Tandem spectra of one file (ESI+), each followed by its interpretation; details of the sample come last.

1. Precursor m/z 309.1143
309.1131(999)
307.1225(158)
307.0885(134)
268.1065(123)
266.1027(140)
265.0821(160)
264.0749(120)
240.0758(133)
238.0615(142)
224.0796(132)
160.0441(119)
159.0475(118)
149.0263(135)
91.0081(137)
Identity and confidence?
Tentative composition C19H17O4+. A better scan would help confirm this. Some main peaks are unassigned, so the spectrum may be mixed. Observed at 4.2 min.

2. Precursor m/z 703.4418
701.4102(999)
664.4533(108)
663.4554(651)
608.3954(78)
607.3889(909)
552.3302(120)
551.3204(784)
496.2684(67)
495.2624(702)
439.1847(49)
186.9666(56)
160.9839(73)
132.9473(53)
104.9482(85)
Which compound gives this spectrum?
Tentative composition C42H65NaO5P+. Confidence 0.87. Observed at 8.6 min.
Annotated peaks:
  m/z 552.3302 C32H50NaO4P+•

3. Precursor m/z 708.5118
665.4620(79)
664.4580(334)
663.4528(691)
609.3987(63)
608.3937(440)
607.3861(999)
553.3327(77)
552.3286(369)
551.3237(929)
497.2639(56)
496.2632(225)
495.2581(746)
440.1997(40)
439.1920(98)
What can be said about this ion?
Neutral losses: C2H7N to 663.4528. Formula candidates: C40H70NO9+, score 0.11. Observed at 8.3 min.

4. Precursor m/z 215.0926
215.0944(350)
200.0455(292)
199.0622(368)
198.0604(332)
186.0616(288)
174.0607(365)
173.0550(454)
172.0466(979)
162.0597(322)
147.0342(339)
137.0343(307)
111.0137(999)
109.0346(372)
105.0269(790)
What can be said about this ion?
Unknown. Observed at 3.4 min.

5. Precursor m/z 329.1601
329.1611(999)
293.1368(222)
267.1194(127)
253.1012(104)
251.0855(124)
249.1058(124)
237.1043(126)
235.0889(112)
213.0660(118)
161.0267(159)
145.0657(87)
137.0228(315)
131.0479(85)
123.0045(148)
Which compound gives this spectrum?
Neutral losses: 2 H2O to 293.1368. Observed at 3.6 min.

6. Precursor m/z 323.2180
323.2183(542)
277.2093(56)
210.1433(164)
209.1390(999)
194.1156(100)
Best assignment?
Formula candidates: C14H31N2O6+, score 0.13. Observed at 4.9 min.

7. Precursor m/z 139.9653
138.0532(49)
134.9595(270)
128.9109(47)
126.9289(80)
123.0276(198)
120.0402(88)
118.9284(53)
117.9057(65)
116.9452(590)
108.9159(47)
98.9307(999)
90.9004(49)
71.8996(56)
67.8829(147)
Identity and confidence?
Likely inorganic or metal-containing ion. Confidence 0.80. Observed at 9.6 min.

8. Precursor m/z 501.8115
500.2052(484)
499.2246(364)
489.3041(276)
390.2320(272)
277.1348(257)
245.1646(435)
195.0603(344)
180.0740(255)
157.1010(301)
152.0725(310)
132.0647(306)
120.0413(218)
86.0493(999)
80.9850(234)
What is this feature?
By mass alone: 157.1010 C12H13+, 132.0647 C5H10NO3+. Observed at 3.9 min.

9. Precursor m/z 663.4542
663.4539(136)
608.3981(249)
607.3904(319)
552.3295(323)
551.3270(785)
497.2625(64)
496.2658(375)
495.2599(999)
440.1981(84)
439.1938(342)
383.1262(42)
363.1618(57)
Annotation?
Tentative composition C42H64O4P+. Another ion of the same compound would help confirm this. Some main peaks are unassigned, so the spectrum may be mixed. Observed at 8.3 min.

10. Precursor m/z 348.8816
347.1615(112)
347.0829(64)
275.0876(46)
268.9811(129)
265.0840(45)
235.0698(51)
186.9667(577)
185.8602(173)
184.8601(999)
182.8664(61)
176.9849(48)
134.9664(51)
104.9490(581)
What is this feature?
Likely inorganic or metal-containing ion. Confidence 0.80. Observed at 7.1 min.

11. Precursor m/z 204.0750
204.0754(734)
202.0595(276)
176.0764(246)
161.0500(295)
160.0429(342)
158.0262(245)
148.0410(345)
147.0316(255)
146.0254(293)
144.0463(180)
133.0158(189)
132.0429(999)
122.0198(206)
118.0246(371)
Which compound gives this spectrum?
Reads as calcium adduct ion (CaC7H18NOS+). Confidence 0.52. Observed at 3.2 min.

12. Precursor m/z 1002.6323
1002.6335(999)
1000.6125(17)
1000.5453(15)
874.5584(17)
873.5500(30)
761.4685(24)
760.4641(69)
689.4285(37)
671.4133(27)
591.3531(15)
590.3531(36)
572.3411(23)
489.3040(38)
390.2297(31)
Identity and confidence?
Not annotated. Observed at 4.0 min.

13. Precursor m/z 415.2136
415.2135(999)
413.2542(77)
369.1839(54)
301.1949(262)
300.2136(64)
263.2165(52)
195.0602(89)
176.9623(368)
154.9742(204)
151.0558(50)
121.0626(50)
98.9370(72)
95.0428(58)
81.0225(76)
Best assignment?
Tentative composition C24H31O6+. Another ion of the same compound would help confirm this. Observed at 5.4 min.

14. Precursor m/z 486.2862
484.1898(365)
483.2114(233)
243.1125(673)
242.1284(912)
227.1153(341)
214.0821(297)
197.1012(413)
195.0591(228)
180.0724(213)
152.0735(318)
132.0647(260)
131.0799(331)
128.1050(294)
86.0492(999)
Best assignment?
By mass alone: 132.0647 C5H10NO3+. Observed at 3.2 min.

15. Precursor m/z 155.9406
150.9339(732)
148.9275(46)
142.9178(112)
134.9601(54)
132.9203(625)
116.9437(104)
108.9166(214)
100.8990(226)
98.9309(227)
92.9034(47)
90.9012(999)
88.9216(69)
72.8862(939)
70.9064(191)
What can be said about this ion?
Likely inorganic or metal-containing ion. Confidence 0.80. Observed at 9.7 min.

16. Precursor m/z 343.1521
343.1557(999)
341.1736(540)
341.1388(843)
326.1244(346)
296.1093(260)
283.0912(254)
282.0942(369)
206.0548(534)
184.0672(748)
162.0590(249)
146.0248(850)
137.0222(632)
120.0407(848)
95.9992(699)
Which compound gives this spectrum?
Neutral losses: NH3 to 326.1244. Observed at 3.2 min.

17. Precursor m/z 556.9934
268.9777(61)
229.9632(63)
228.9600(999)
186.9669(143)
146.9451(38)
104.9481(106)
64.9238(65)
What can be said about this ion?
Likely inorganic or metal-containing ion. Confidence 0.80. Observed at 9.5 min.

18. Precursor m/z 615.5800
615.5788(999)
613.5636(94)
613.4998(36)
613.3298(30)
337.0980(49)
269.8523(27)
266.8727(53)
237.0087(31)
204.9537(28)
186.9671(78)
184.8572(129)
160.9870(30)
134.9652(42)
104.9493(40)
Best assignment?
Likely inorganic or metal-containing ion. A better scan would help confirm this. Confidence 0.69. Observed at 7.4 min.

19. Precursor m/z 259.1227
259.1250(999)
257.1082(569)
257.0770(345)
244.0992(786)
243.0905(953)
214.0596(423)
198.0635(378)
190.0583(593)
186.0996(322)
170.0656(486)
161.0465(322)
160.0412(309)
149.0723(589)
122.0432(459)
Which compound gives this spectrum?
Tentative composition C18H15N2+. Some main peaks are unassigned, so the spectrum may be mixed. Observed at 3.6 min.

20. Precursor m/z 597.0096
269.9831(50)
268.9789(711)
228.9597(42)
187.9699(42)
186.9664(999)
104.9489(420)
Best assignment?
Likely inorganic or metal-containing ion. Confidence 0.80. Observed at 9.4 min.

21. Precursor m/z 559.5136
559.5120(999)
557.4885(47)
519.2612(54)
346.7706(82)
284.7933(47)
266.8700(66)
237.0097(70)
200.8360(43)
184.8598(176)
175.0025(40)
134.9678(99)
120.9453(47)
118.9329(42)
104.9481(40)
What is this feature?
Likely inorganic or metal-containing ion. A better scan would help confirm this. Confidence 0.69. Observed at 7.1 min.

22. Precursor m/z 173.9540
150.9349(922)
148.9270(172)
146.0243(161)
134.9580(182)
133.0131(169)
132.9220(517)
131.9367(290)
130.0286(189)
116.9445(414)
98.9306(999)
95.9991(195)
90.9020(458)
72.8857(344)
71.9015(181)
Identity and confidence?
Likely inorganic or metal-containing ion. Confidence 0.80. Observed at 9.8 min.

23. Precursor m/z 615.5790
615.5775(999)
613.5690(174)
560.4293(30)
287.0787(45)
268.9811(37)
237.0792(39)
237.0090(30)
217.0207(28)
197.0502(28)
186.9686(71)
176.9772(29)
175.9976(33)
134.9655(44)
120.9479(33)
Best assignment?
Likely inorganic or metal-containing ion. A better scan would help confirm this. Confidence 0.77. Observed at 8.1 min.

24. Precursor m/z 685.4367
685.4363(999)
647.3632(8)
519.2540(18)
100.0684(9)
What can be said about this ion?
Tentative composition C42H63NaO4P+. Another ion of the same compound would help confirm this. Observed at 7.9 min.

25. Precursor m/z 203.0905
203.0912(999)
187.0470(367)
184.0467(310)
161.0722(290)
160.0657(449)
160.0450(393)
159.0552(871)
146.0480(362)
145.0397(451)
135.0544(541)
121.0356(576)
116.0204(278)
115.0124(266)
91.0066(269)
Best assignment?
Not annotated. Observed at 3.9 min.

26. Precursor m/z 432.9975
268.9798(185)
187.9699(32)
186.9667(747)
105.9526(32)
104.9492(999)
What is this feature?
Likely inorganic or metal-containing ion. Confidence 0.80. Observed at 9.4 min.

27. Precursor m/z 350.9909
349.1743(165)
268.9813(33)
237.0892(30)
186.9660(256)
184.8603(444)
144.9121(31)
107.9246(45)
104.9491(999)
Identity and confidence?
Likely inorganic or metal-containing ion. Confidence 0.80. Observed at 9.2 min.

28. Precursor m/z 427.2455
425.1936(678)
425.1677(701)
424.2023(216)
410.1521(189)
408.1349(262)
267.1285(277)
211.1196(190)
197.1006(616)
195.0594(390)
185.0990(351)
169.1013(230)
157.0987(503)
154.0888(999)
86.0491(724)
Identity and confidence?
By mass alone: 169.1013 C13H13+. Observed at 3.2 min.

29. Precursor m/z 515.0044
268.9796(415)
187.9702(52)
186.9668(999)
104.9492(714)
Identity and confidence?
Likely inorganic or metal-containing ion. Confidence 0.80. Observed at 9.4 min.

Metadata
Source: Paenibacillus peoriae
Instrument: impact HD
Time: day 7
Material: ground coffee culture extract
Extract: 50% methanol in water
Dataset: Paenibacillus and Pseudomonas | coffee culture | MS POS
Keywords: Coffee, Microbial culture
Accession: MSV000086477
